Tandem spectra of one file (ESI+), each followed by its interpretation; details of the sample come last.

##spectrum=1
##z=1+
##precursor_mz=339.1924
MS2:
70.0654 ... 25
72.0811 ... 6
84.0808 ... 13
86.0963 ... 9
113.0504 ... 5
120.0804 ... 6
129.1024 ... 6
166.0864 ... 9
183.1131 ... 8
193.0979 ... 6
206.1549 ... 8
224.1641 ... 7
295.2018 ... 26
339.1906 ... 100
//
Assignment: Candidate ion formulas, none certain: C17H27N2O5+ (score 0.10, explains 88%). Precursor loses CO2 to 295.2018. By mass alone: 129.1024 C6H13N2O+, 120.0804 C8H10N+, 86.0963 C5H12N+, 84.0808 C5H10N+, 72.0811 C4H10N+, 70.0654 C4H8N+. Elutes at 135 s.

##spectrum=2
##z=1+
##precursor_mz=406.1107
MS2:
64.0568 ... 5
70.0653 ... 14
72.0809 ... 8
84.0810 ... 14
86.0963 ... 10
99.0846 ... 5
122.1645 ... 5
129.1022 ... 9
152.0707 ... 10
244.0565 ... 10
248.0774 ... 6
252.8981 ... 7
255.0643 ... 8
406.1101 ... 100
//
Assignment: C17H21NNaO9+; most likely C17H21NO9 as [M+Na]+. No structure assigned. This ion alone may not settle the call. Confidence 0.73. Elutes at 148 s.
Annotated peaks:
  406.1101 = C17H21NNaO9+ precursor
  255.0643 = C15H11O4+
  248.0774 = C9H14NO7+
  152.0707 = C8H10NO2+
  86.0963 = C5H12N+
  84.0810 = C5H10N+
  72.0809 = C4H10N+
  70.0653 = C4H8N+

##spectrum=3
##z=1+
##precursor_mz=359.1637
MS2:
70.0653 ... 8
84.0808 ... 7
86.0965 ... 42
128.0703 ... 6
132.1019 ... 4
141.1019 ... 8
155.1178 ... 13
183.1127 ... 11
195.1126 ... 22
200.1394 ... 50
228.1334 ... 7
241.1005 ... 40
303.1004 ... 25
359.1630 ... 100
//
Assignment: Precursor loses C4H8 to 303.1004. By mass alone: 155.1178 C8H15N2O+, 132.1019 C6H14NO2+, 86.0965 C5H12N+, 84.0808 C5H10N+, 70.0653 C4H8N+. Elutes at 157 s.

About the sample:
Species: Mus musculus
Acquired on: Q Exactive
Study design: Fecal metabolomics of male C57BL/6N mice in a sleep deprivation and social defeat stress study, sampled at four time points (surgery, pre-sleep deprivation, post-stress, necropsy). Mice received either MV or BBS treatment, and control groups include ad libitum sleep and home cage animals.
Run details: time: surgery; strain: C57BL/6N; treatment: BBS (control); material: stool; sleep: sleep deprivation; extract: methanol-water (1:1); latitude and longitude as deposited: 42.06 N, 87.67 W; method: C18 reverse phase, positive mode, Q Exactive
Study: ONR Primary - Stool
Repository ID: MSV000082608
